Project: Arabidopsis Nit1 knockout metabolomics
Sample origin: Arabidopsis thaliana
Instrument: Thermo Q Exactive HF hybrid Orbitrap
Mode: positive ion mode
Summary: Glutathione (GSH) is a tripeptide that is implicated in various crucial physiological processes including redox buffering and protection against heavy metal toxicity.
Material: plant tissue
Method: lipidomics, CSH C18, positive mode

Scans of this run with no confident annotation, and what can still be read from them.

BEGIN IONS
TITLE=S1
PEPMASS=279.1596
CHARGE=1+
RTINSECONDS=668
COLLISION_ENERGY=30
149.0235 999 C8H5O3+
END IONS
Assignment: [M+H]+ of C16H22O4; a weak lead is Dibutyl phthalate, CCCCOC(=O)c1ccccc1C(=O)OCCCC or something close to it.
Chance of each structure for C16H22O4 [M+H]+: Dibutyl phthalate, CCCCOC(=O)c1ccccc1C(=O)OCCCC 0.47 | Diisobutyl phthalate, CC(C)COC(=O)c1ccccc1C(=O)OCC(C)C 0.07 | Octyl hydrogen phthalate, CCCCCCCCOC(=O)c1ccccc1C(=O)O 0.06 | MEHP, CCCCC(CC)COC(=O)c1ccccc1C(=O)O 0.04 | not listed 0.36

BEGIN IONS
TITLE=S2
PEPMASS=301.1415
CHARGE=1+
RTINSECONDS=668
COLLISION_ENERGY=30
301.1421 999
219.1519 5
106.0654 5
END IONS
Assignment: Best ion formula, uncertain: C16H22NaO4+. A better scan would help confirm this.

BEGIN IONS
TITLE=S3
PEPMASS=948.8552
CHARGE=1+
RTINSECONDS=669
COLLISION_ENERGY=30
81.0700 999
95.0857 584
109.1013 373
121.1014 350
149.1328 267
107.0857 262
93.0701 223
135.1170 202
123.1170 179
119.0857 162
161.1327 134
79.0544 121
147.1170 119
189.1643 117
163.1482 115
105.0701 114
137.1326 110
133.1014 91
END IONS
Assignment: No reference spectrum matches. No confident formula. Low-mass fragments fit 163.1482 C12H19+, 161.1327 C12H17+, 149.1328 C11H17+, 147.1170 C11H15+, 137.1326 C10H17+, 135.1170 C10H15+, 133.1014 C10H13+, 123.1170 C9H15+, 121.1014 C9H13+, 119.0857 C9H11+, 109.1013 C8H13+, 107.0857 C8H11+, 105.0701 C8H9+, 95.0857 C7H11+, 93.0701 C7H9+, 81.0700 C6H9+, 79.0544 C6H7+.

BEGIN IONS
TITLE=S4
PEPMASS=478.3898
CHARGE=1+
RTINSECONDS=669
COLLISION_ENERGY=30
88.1122 999 C5H14N+
END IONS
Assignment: Best ion formula, uncertain: C29H52NO4+.

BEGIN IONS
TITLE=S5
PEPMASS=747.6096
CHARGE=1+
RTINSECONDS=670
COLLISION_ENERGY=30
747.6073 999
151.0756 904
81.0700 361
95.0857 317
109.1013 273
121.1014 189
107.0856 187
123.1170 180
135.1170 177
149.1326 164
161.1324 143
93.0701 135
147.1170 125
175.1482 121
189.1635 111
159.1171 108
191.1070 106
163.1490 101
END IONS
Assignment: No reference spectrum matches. Ranked ion formulas (unconfirmed): C53H79O2+ (96% of fragment height); C41H83N2O9+ (96% of fragment height). Low-mass fragments fit 161.1324 C12H17+, 159.1171 C12H15+, 151.0756 C9H11O2+, 149.1326 C11H17+, 147.1170 C11H15+, 135.1170 C10H15+, 123.1170 C9H15+, 121.1014 C9H13+, 109.1013 C8H13+, 107.0856 C8H11+, 95.0857 C7H11+, 93.0701 C7H9+, 81.0700 C6H9+.

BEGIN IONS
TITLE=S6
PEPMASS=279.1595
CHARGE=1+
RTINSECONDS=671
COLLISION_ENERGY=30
149.0235 999 C8H5O3+
205.0859 23
END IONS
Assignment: [M+H]+ of C16H22O4; a weak lead is Dibutyl phthalate, CCCCOC(=O)c1ccccc1C(=O)OCCCC or something close to it. Class: Benzene and substituted derivatives.
Chance of each structure for C16H22O4 [M+H]+: Dibutyl phthalate, CCCCOC(=O)c1ccccc1C(=O)OCCCC 0.47 | Diisobutyl phthalate, CC(C)COC(=O)c1ccccc1C(=O)OCC(C)C 0.07 | Octyl hydrogen phthalate, CCCCCCCCOC(=O)c1ccccc1C(=O)O 0.05 | not listed 0.41

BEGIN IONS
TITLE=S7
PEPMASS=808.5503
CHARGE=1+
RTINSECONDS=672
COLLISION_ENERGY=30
667.5304 999 C43H71O5+
387.2896 548 C25H39O3+
331.2636 364 C22H35O2+
175.1484 145 C13H19+
81.0700 101 C6H9+
95.0857 88 C7H11+
133.1016 71 C10H13+
289.2164 68 C19H29O2+
119.0858 58 C9H11+
303.2684 51 C21H35O+
765.5069 49 C43H74O9P+ (loss of C2H5N)
369.2815 48
179.1439 48 C12H19O+
71.0857 42 C5H11+
107.0856 41 C8H11+
147.1167 40
149.1324 38
205.1583 37
END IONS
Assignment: Best ion formula, uncertain: C45H79NO9P+. Class: Glycerophospholipids.

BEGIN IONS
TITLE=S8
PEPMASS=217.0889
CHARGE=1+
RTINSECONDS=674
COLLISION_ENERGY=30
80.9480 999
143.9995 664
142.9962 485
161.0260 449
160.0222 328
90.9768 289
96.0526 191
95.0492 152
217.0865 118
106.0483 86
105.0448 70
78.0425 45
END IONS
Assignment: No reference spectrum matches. No confident formula. Precursor loses C4H8 to 161.0260. Low-mass fragments fit 95.0492 C6H7O+.

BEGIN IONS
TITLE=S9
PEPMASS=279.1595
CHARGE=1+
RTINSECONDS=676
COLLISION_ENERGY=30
149.0236 999 C8H5O3+
205.0862 21
END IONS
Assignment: [M+H]+ of C16H22O4; a weak lead is Dibutyl phthalate, CCCCOC(=O)c1ccccc1C(=O)OCCCC or something close to it. Class: Benzene and substituted derivatives.
Chance of each structure for C16H22O4 [M+H]+: Dibutyl phthalate, CCCCOC(=O)c1ccccc1C(=O)OCCCC 0.48 | Diisobutyl phthalate, CC(C)COC(=O)c1ccccc1C(=O)OCC(C)C 0.07 | Octyl hydrogen phthalate, CCCCCCCCOC(=O)c1ccccc1C(=O)O 0.05 | not listed 0.40

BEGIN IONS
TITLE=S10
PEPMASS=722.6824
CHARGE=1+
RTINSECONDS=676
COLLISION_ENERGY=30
367.3362 999 C27H43+
147.1169 300 C11H15+
161.1326 299 C12H17+
95.0855 262 C7H11+
109.1013 258 C8H13+
135.1170 240 C10H15+
81.0700 190 C6H9+
175.1483 184 C13H19+
149.1327 161 C11H17+
159.1168 135 C12H15+
121.1015 115 C9H13+
203.1793 113 C15H23+
285.2575 111 C21H33+
123.1169 110 C9H15+
107.0857 96 C8H11+
215.1799 96 C16H23+
133.1011 87 C10H13+
189.1646 87 C14H21+
END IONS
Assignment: Tentatively the lipid CE 22:2 (C49H84O2, [M+NH4]+).

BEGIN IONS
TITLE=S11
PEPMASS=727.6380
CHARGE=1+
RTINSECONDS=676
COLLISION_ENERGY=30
727.6371 999 C49H84NaO2+ precursor
361.3079 225 C22H42NaO2+
147.1172 22 C11H15+
161.1326 12 C12H17+
135.1176 11 C10H15+
367.3368 10 C27H43+
95.0857 10 C7H11+
181.9019 10
109.1015 10 C8H13+
121.1019 9
219.1454 8
215.1807 8
181.9177 8
81.0700 8
93.0707 7
105.0708 6
175.1473 6
493.7325 6
END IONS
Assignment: Likely SE 27:2/22:1, CCCCCCCCC=CCCCCCCCCCCCC(=O)OC1CCC2(C)C(=CCC3C2CCC2(C)C(C(C)CCC=C(C)C)CCC32)C1 or a close isomer (C49H84O2, [M+Na]+).
Chance of each structure for C49H84O2 [M+Na]+: SE 27:2/22:1, CCCCCCCCC=CCCCCCCCCCCCC(=O)OC1CCC2(C)C(=CCC3C2CCC2(C)C(C(C)CCC=C(C)C)CCC32)C1 0.76 | not listed 0.24

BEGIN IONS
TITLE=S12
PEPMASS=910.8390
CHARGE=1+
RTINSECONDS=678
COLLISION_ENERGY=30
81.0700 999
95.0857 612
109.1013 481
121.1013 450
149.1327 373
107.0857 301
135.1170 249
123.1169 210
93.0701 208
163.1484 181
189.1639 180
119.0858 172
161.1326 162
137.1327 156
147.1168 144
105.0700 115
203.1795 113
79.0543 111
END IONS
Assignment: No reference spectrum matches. No confident formula. Low-mass fragments fit 163.1484 C12H19+, 161.1326 C12H17+, 149.1327 C11H17+, 147.1168 C11H15+, 137.1327 C10H17+, 135.1170 C10H15+, 123.1169 C9H15+, 121.1013 C9H13+, 119.0858 C9H11+, 109.1013 C8H13+, 107.0857 C8H11+, 105.0700 C8H9+, 95.0857 C7H11+, 93.0701 C7H9+, 81.0700 C6H9+, 79.0543 C6H7+.

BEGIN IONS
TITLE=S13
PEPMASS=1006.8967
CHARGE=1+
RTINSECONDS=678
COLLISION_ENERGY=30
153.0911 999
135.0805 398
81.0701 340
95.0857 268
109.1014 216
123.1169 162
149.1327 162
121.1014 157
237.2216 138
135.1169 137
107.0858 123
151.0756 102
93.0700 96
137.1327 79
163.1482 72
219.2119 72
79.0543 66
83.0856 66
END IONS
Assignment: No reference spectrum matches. No confident formula. Low-mass fragments fit 163.1482 C12H19+, 153.0911 C9H13O2+, 151.0756 C9H11O2+, 149.1327 C11H17+, 137.1327 C10H17+, 135.1169 C10H15+, 135.0805 C9H11O+, 123.1169 C9H15+, 121.1014 C9H13+, 109.1014 C8H13+, 107.0858 C8H11+, 95.0857 C7H11+, 93.0700 C7H9+, 83.0856 C6H11+, 81.0701 C6H9+, 79.0543 C6H7+.

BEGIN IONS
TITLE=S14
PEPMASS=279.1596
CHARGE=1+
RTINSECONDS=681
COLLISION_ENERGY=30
149.0235 999 C8H5O3+
END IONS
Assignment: [M+H]+ of C16H22O4; a weak lead is Dibutyl phthalate, CCCCOC(=O)c1ccccc1C(=O)OCCCC or something close to it. Class: Benzene and substituted derivatives.
Chance of each structure for C16H22O4 [M+H]+: Dibutyl phthalate, CCCCOC(=O)c1ccccc1C(=O)OCCCC 0.47 | Diisobutyl phthalate, CC(C)COC(=O)c1ccccc1C(=O)OCC(C)C 0.06 | Octyl hydrogen phthalate, CCCCCCCCOC(=O)c1ccccc1C(=O)O 0.05 | MEHP, CCCCC(CC)COC(=O)c1ccccc1C(=O)O 0.04 | not listed 0.38

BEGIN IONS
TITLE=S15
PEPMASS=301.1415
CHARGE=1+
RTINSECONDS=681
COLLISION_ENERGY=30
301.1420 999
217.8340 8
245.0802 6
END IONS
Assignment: Ion formula C16H22NaO4+; adduct and structure open. A better scan would help confirm this.

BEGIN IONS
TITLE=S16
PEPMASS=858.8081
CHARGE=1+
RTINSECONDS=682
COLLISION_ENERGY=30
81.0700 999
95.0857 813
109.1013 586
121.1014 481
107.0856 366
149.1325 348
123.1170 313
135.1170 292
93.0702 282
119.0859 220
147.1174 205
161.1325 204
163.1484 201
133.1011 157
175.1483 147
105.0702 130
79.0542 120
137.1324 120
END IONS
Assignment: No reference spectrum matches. No confident formula. Low-mass fragments fit 163.1484 C12H19+, 161.1325 C12H17+, 149.1325 C11H17+, 147.1174 C11H15+, 137.1324 C10H17+, 135.1170 C10H15+, 133.1011 C10H13+, 123.1170 C9H15+, 121.1014 C9H13+, 119.0859 C9H11+, 109.1013 C8H13+, 107.0856 C8H11+, 105.0702 C8H9+, 95.0857 C7H11+, 93.0702 C7H9+, 81.0700 C6H9+, 79.0542 C6H7+.

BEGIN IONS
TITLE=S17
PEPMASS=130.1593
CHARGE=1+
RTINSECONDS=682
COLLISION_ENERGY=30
130.1593 999 C8H20N+ precursor
88.1123 537 C5H14N+ (loss of C3H6)
74.0965 107 C4H12N+ (loss of C4H8)
END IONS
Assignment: Ion formula C8H20N+; adduct and structure open. Class: Organonitrogen compounds.

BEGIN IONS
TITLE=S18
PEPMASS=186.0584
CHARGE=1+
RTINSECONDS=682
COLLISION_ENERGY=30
186.0583 999 C8H12NO2S+ precursor
106.0653 59 C7H8N+ (loss of CH4O2S)
168.0478 19 C8H10NOS+ (loss of H2O)
93.0574 10 C6H7N+•
END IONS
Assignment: Best ion formula, uncertain: C8H12NO2S+. This spectrum alone may not be enough to confirm it.

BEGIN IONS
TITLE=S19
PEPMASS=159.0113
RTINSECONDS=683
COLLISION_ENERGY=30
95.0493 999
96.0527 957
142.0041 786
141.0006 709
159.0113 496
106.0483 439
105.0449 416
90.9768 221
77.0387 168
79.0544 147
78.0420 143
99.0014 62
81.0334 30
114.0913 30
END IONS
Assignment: [M+H]+ of C6H6O3S: Benzenesulfonic acid, O=S(=O)(O)c1ccccc1. Much of the strong signal is not assigned to this ion.

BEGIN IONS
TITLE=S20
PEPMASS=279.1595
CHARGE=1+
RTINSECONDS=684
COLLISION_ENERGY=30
149.0236 999 C8H5O3+
205.0864 23
END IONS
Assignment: [M+H]+ of C16H22O4; a weak lead is Dibutyl phthalate, CCCCOC(=O)c1ccccc1C(=O)OCCCC or something close to it. Class: Benzene and substituted derivatives.
Chance of each structure for C16H22O4 [M+H]+: Dibutyl phthalate, CCCCOC(=O)c1ccccc1C(=O)OCCCC 0.48 | Diisobutyl phthalate, CC(C)COC(=O)c1ccccc1C(=O)OCC(C)C 0.07 | Octyl hydrogen phthalate, CCCCCCCCOC(=O)c1ccccc1C(=O)O 0.05 | MEHP, CCCCC(CC)COC(=O)c1ccccc1C(=O)O 0.04 | not listed 0.36

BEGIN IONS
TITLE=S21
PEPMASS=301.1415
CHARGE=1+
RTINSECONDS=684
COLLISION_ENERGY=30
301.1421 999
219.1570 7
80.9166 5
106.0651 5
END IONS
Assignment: Best ion formula, uncertain: C16H22NaO4+. A better scan would help confirm this.

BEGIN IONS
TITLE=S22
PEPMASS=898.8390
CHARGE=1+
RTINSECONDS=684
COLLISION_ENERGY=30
81.0700 999 C6H9+
95.0857 556 C7H11+
109.1013 431 C8H13+
121.1013 378 C9H13+
107.0857 286 C8H11+
149.1327 274 C11H17+
93.0701 207 C7H9+
135.1170 206 C10H15+
123.1169 181 C9H15+
119.0858 170 C9H11+
161.1327 146 C12H17+
163.1484 142 C12H19+
189.1641 135 C14H21+
105.0701 128 C8H9+
147.1167 125 C11H15+
79.0544 123 C6H7+
137.1328 111 C10H17+
133.1013 93 C10H13+
END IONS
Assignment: Best ion formula, uncertain: C62H108NO2+.

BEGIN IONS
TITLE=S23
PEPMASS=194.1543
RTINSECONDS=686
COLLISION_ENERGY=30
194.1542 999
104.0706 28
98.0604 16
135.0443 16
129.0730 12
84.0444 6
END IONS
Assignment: Best ion formula, uncertain: C12H20NO+. This spectrum alone may not be enough to confirm it.

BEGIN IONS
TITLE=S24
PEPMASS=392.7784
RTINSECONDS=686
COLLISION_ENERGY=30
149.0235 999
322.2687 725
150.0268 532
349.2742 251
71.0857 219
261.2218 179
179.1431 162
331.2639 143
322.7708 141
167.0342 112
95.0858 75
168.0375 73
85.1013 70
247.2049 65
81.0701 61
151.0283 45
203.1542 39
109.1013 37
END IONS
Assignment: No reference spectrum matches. No confident formula. Low-mass fragments fit 95.0858 C7H11+, 85.1013 C6H13+, 81.0701 C6H9+, 71.0857 C5H11+. The spectrum may be mixed.

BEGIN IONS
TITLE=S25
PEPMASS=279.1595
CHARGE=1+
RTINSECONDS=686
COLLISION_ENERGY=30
149.0235 999 C8H5O3+
END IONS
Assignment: [M+H]+ of C16H22O4; a weak lead is Dibutyl phthalate, CCCCOC(=O)c1ccccc1C(=O)OCCCC or something close to it. Class: Benzene and substituted derivatives.
Chance of each structure for C16H22O4 [M+H]+: Dibutyl phthalate, CCCCOC(=O)c1ccccc1C(=O)OCCCC 0.47 | Diisobutyl phthalate, CC(C)COC(=O)c1ccccc1C(=O)OCC(C)C 0.06 | Octyl hydrogen phthalate, CCCCCCCCOC(=O)c1ccccc1C(=O)O 0.05 | not listed 0.42
